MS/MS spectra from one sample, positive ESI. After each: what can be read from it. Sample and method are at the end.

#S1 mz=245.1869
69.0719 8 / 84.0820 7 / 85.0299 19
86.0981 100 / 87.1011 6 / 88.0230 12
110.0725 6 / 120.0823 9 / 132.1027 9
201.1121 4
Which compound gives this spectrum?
Best ion formula, uncertain: C12H25N2O3+. This scan alone may not settle the call. Much of the strong signal is not assigned to this ion. Elutes at 1.9 min.

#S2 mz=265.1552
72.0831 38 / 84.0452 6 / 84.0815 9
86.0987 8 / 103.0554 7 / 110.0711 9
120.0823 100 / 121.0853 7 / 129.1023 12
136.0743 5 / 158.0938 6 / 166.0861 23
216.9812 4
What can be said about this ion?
Ion formula C14H21N2O3+; adduct and structure open. This scan alone may not settle the call. Elutes at 2.2 min.

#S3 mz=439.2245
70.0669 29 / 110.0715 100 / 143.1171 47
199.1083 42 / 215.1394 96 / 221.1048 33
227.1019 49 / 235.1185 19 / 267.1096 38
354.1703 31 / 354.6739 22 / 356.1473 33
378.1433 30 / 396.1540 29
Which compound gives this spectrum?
Small ions: 110.0715 C5H8N3+. Elutes at 2.3 min.

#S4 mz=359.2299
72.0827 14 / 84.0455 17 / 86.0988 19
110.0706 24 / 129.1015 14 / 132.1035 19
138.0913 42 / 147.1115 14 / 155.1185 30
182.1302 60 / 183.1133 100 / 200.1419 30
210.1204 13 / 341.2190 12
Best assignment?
Best ion formula, uncertain: C16H31N4O5+. This ion alone may not settle the call. Estimated probability 0.59. Elutes at 2.4 min.
Assigned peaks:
  341.2190 = C16H29N4O4+ (loss of H2O)
  183.1133 = C9H15N2O2+
  182.1302 = C9H16N3O+
  155.1185 = C8H15N2O+
  138.0913 = C8H12NO+
  110.0706 = C5H8N3+
  84.0455 = C4H6NO+

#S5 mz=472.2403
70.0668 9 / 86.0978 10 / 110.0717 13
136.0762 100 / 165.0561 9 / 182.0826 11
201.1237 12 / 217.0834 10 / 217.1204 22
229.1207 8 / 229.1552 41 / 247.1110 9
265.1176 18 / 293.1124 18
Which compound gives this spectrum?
Likely formula C20H33N5O8 ([M+H]+, ion C20H34N5O8+). This scan alone may not settle the call. Estimated probability 0.74. Elutes at 2.4 min.
Assigned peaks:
  265.1176 = C11H15N5O3+•
  229.1552 = C11H21N2O3+
  217.0834 = C8H13N2O5+
  201.1237 = C9H17N2O3+
  182.0826 = C9H12NO3+
  110.0717 = C5H8N3+
Ranked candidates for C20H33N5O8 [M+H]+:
  0.12 CC(=O)NC(C(=O)NC(CC(N)=O)C(=O)N1CCCC1C(=O)NC(C(=O)O)C(C)O)C(C)C (in silico)
  0.88 something else

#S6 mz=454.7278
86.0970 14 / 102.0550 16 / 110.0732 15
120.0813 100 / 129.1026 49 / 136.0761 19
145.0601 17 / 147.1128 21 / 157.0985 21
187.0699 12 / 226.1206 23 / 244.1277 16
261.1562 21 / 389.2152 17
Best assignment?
Small ions: 147.1128 C6H15N2O2+, 102.0550 C4H8NO2+, 86.0970 C5H12N+. Elutes at 2.4 min.

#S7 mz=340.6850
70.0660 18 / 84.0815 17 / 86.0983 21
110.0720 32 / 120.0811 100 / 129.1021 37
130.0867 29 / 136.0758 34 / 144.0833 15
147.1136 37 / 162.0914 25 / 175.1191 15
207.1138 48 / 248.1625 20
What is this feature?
Small ions: 130.0867 C6H12NO2+, 110.0720 C5H8N3+, 84.0815 C5H10N+. Elutes at 2.4 min.

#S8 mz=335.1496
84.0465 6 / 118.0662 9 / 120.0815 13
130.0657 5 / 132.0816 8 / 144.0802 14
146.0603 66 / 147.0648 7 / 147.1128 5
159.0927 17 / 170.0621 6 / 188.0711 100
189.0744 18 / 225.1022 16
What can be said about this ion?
Small ions: 159.0927 C10H11N2+, 147.1128 C6H15N2O2+, 132.0816 C9H10N+, 130.0657 C9H8N+. Elutes at 2.4 min.

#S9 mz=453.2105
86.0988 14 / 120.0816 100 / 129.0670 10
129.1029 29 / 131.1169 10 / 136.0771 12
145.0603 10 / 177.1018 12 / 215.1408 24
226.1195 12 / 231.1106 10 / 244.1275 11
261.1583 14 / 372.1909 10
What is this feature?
No confident match or formula. Elutes at 2.4 min.

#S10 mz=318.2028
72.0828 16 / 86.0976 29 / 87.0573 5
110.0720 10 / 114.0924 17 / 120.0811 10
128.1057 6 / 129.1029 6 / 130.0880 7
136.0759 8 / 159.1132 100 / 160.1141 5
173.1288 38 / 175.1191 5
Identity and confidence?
[M+H]+ of C14H27N3O5; a weak lead is Ser-Val-Leu, CC(C)CC(NC(=O)C(NC(=O)C(N)CO)C(C)C)C(=O)O or something close to it. Class: Carboxylic acids and derivatives. Estimated probability 0.51. Elutes at 2.5 min.
Assigned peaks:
  173.1288 = C8H17N2O2+
  159.1132 = C7H15N2O2+
  114.0924 = C6H12NO+
  110.0720 = C5H8N3+
  86.0976 = C5H12N+
Ranked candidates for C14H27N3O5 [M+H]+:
  0.20 Ser-Val-Ile, CCC(C)C(NC(=O)C(NC(=O)C(N)CO)C(C)C)C(=O)O
  0.15 Ser-Val-Leu, CC(C)CC(NC(=O)C(NC(=O)C(N)CO)C(C)C)C(=O)O
  0.07 Ser-Leu-Val, CC(C)CC(NC(=O)C(N)CO)C(=O)NC(C(=O)O)C(C)C
  0.58 something else

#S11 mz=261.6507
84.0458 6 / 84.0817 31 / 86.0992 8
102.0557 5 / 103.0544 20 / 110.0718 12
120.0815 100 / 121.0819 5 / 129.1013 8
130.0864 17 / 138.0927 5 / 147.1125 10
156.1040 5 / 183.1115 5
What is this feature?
Not annotated. Elutes at 2.5 min.

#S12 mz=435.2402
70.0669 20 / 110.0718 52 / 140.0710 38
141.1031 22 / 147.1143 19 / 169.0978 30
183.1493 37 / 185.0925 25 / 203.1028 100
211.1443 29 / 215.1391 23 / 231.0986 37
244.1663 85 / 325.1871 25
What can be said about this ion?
Small ions: 169.0978 C8H13N2O2+, 141.1031 C7H13N2O+, 140.0710 C7H10NO2+, 110.0718 C5H8N3+. Elutes at 2.5 min.

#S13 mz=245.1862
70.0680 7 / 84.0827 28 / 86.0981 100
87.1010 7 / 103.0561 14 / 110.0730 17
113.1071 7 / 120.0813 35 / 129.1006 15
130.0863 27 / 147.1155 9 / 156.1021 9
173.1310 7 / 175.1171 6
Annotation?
Ion formula C12H25N2O3+; adduct and structure open. This scan alone may not settle the call. Much of the strong signal is not assigned to this ion. Elutes at 2.5 min.

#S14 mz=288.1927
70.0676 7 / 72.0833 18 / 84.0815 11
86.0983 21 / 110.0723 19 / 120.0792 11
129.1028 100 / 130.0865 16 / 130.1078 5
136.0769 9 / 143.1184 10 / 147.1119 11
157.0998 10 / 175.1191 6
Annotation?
Likely formula C13H25N3O4 ([M+H]+, ion C13H26N3O4+). Estimated probability 0.87. Elutes at 2.5 min.
Assigned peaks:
  143.1184 = C7H15N2O+
  130.0865 = C6H12NO2+
  110.0723 = C5H8N3+
  84.0815 = C5H10N+
Ranked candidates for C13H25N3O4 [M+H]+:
  0.09 Gly-Val-Ile, CCC(C)C(NC(=O)C(NC(=O)CN)C(C)C)C(=O)O
  0.07 Gly-Val-Leu, CC(C)CC(NC(=O)C(NC(=O)CN)C(C)C)C(=O)O
  0.84 something else

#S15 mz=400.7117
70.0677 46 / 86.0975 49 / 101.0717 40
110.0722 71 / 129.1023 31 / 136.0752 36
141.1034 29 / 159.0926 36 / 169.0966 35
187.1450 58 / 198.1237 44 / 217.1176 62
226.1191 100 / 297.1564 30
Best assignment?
Small ions: 159.0926 C10H11N2+, 101.0717 C4H9N2O+. Elutes at 2.5 min.

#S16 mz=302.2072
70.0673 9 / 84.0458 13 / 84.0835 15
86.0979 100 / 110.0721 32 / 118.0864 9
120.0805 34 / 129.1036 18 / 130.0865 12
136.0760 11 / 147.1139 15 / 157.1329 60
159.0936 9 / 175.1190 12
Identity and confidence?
Ion formula C14H28N3O4+; adduct and structure open. This scan alone may not settle the call. Elutes at 2.6 min.

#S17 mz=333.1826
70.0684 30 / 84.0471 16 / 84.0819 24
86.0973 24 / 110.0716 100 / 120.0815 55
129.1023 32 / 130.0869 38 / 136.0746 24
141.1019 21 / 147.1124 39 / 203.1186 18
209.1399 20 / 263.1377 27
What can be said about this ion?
Small ions: 130.0869 C6H12NO2+, 110.0716 C5H8N3+, 86.0973 C5H12N+. Elutes at 2.6 min.

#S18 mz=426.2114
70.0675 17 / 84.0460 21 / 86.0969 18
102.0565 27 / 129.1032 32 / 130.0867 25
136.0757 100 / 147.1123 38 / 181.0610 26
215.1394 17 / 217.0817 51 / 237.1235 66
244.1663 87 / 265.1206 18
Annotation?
Small ions: 130.0867 C6H12NO2+, 86.0969 C5H12N+. Elutes at 2.6 min.

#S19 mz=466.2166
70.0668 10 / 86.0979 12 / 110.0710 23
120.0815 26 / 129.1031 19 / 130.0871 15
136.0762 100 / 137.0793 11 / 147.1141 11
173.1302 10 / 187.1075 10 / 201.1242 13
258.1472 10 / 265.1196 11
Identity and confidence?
Small ions: 130.0871 C6H12NO2+, 110.0710 C5H8N3+. Elutes at 2.6 min.

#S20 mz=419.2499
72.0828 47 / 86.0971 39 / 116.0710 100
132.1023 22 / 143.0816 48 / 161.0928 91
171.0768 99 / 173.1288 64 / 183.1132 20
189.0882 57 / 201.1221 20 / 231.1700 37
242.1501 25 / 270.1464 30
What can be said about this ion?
[M+H]+ of C18H34N4O7; a weak lead is CC(C)CC(NC(=O)C(NC(=O)C(NC(=O)C(N)CO)C(C)O)C(C)C)C(=O)O or something close to it. Class: Carboxylic acids and derivatives. Estimated probability 0.51. Elutes at 2.6 min.
Assigned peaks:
  270.1464 = C12H20N3O4+
  242.1501 = C11H20N3O3+
  231.1700 = C11H23N2O3+
  189.0882 = C7H13N2O4+
  183.1132 = C9H15N2O2+
  173.1288 = C8H17N2O2+
  171.0768 = C7H11N2O3+
  161.0928 = C6H13N2O3+
  143.0816 = C6H11N2O2+
  132.1023 = C6H14NO2+
  116.0710 = C5H10NO2+
  86.0971 = C5H12N+
Ranked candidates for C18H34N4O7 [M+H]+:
  0.22 CC(C)CC(NC(=O)C(NC(=O)C(NC(=O)C(N)CO)C(C)O)C(C)C)C(=O)O
  0.04 CCC(C)C(NC(=O)C(NC(=O)C(NC(=O)C(N)CO)C(C)O)C(C)C)C(=O)O (in silico)
  0.74 something else

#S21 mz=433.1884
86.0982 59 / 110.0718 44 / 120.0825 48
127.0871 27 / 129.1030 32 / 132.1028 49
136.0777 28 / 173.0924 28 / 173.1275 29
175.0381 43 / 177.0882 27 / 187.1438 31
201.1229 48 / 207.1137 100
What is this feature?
Small ions: 173.0924 C7H13N2O3+, 132.1028 C6H14NO2+, 127.0871 C6H11N2O+, 110.0718 C5H8N3+. Elutes at 2.6 min.

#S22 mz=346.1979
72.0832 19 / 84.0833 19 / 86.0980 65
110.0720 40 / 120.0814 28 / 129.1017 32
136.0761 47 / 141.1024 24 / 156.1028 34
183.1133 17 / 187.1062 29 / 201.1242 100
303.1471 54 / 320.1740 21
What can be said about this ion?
Best ion formula, uncertain: C15H28N3O6+. Estimated probability 0.79. Elutes at 2.6 min.
Assigned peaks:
  201.1242 = C9H17N2O3+
  183.1133 = C9H15N2O2+
  156.1028 = C8H14NO2+
  141.1024 = C7H13N2O+
  110.0720 = C5H8N3+
Ranked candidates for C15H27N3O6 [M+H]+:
  0.16 Leu-Asp-Val, CC(C)CC(N)C(=O)NC(CC(=O)O)C(=O)NC(C(=O)O)C(C)C
  0.07 Asp-Ile-Val, CCC(C)C(NC(=O)C(N)CC(=O)O)C(=O)NC(C(=O)O)C(C)C
  0.07 Asp-Leu-Val, CC(C)CC(NC(=O)C(N)CC(=O)O)C(=O)NC(C(=O)O)C(C)C
  0.06 Ile-Asp-Val, CCC(C)C(N)C(=O)NC(CC(=O)O)C(=O)NC(C(=O)O)C(C)C
  0.64 something else

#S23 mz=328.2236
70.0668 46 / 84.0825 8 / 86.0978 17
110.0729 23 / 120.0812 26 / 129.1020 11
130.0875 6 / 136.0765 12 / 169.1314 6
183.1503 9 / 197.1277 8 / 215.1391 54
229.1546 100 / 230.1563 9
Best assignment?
[M+H]+ of C16H29N3O4; a weak lead is CCC(C)C(NC(=O)C1CCCN1C(=O)C(N)C(C)C)C(=O)O or something close to it. Estimated probability 0.52. Elutes at 2.6 min.
Assigned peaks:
  229.1546 = C11H21N2O3+ (loss of C5H9NO)
  215.1391 = C10H19N2O3+
  183.1503 = C10H19N2O+
  130.0875 = C6H12NO2+
Ranked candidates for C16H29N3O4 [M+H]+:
  0.32 CCC(C)C(NC(=O)C1CCCN1C(=O)C(N)C(C)C)C(=O)O
  0.21 Diprotin B, CC(C)CC(NC(=O)C1CCCN1C(=O)C(N)C(C)C)C(=O)O
  0.04 Ile-Pro-Val, CCC(C)C(N)C(=O)N1CCCC1C(=O)NC(C(=O)O)C(C)C
  0.43 something else

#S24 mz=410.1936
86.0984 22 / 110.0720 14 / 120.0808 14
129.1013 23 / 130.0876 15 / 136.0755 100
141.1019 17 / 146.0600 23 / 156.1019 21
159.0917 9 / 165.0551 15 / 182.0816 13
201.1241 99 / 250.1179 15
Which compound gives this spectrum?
Likely formula C19H27N3O7 ([M+H]+, ion C19H28N3O7+). Class: Polypeptides. Estimated probability 0.91. Elutes at 2.7 min.
Assigned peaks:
  201.1241 = C9H17N2O3+
  182.0816 = C9H12NO3+
  165.0551 = C9H9O3+
  159.0917 = C10H11N2+
  156.1019 = C8H14NO2+
  146.0600 = C9H8NO+
  141.1019 = C7H13N2O+
  130.0876 = C6H12NO2+
  110.0720 = C5H8N3+
Ranked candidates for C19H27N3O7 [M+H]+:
  0.30 Asp-Leu-Tyr, CC(C)CC(NC(=O)C(N)CC(=O)O)C(=O)NC(Cc1ccc(O)cc1)C(=O)O
  0.07 Asp-Ile-Tyr, CCC(C)C(NC(=O)C(N)CC(=O)O)C(=O)NC(Cc1ccc(O)cc1)C(=O)O
  0.63 something else

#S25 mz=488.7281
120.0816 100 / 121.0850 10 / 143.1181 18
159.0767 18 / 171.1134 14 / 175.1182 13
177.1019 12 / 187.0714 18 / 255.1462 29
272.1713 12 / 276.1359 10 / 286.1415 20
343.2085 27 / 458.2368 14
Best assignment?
Small ions: 171.1134 C8H15N2O2+, 159.0767 C6H11N2O3+, 143.1181 C7H15N2O+. Elutes at 2.7 min.

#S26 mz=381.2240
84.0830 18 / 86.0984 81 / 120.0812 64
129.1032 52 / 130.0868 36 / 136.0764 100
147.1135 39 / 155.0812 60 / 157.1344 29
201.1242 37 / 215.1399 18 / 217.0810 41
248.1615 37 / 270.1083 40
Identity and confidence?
Small ions: 157.1344 C8H17N2O+, 147.1135 C6H15N2O2+, 130.0868 C6H12NO2+. Elutes at 2.7 min.

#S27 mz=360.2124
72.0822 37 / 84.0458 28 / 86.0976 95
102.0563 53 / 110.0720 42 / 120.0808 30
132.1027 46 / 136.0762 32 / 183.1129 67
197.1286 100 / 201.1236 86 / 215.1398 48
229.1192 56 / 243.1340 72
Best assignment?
[M+H]+ of C16H29N3O6; a weak lead is Glu-Leu-Val, CC(C)CC(NC(=O)C(N)CCC(=O)O)C(=O)NC(C(=O)O)C(C)C or something close to it. Estimated probability 0.51. Elutes at 2.7 min.
Assigned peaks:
  243.1340 = C11H19N2O4+
  229.1192 = C10H17N2O4+
  215.1398 = C10H19N2O3+
  201.1236 = C9H17N2O3+
  197.1286 = C10H17N2O2+
  183.1129 = C9H15N2O2+
  132.1027 = C6H14NO2+
  110.0720 = C5H8N3+
  86.0976 = C5H12N+
Ranked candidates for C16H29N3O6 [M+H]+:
  0.11 Val-Glu-Leu, CC(C)CC(NC(=O)C(CCC(=O)O)NC(=O)C(N)C(C)C)C(=O)O
  0.06 Glu-Leu-Val, CC(C)CC(NC(=O)C(N)CCC(=O)O)C(=O)NC(C(=O)O)C(C)C
  0.06 Val-Glu-Ile, CCC(C)C(NC(=O)C(CCC(=O)O)NC(=O)C(N)C(C)C)C(=O)O
  0.04 Glu-Val-Leu, CC(C)CC(NC(=O)C(NC(=O)C(N)CCC(=O)O)C(C)C)C(=O)O
  0.03 Glu-Ile-Val, CCC(C)C(NC(=O)C(N)CCC(=O)O)C(=O)NC(C(=O)O)C(C)C
  0.70 something else

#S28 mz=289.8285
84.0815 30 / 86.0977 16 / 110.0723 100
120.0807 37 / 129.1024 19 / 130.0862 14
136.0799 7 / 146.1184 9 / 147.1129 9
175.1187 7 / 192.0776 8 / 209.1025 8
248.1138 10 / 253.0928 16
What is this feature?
Small ions: 84.0815 C5H10N+. Elutes at 2.8 min.

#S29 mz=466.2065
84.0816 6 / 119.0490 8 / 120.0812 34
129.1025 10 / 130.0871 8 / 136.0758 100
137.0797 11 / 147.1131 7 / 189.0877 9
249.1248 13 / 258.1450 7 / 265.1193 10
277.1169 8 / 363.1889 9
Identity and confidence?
Best ion formula, uncertain: C22H29N5NaO5+. The call may need more than this one scan. Estimated probability 0.60. Elutes at 2.8 min.
Assigned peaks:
  277.1169 = C12H18N2NaO4+
  265.1193 = C13H17N2O4+
  258.1450 = C11H20N3O4+
  189.0877 = C7H13N2O4+
  147.1131 = C6H15N2O2+
  130.0871 = C6H12NO2+
  119.0490 = C8H7O+
  84.0816 = C5H10N+
Ranked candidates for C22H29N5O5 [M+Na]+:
  0.39 NCCCCC(NC(=O)C1CCC(=O)N1)C(=O)NC(Cc1c[nH]c2ccccc12)C(=O)O
  0.61 something else

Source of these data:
Source: Mus musculus
Mass spectrometer: impact
Method: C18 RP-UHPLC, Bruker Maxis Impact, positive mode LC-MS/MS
